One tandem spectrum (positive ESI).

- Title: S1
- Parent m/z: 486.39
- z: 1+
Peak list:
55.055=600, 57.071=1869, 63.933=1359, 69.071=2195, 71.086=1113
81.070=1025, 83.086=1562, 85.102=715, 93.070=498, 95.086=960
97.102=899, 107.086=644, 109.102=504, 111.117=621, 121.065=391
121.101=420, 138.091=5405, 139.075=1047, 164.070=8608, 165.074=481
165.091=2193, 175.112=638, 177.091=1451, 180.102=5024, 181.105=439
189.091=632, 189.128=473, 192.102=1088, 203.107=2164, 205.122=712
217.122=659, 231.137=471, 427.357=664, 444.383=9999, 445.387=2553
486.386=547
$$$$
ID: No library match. Formula: undetermined. Small ions: 138.091 C8H12NO+, 111.117 C8H15+, 109.102 C8H13+, 107.086 C8H11+, 97.102 C7H13+, 95.086 C7H11+, 85.102 C6H13+, 83.086 C6H11+, 81.070 C6H9+, 71.086 C5H11+, 69.071 C5H9+. Observed at 521 s.

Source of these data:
Species: Euphorbiaceae
Acquired on: Q-Exactive Plus
Preparation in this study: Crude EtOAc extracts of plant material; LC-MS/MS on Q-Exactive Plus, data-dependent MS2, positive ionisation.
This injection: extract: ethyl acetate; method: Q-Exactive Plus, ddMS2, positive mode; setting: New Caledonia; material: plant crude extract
Data set: New Caledonian Euphorbiaceae part2
MassIVE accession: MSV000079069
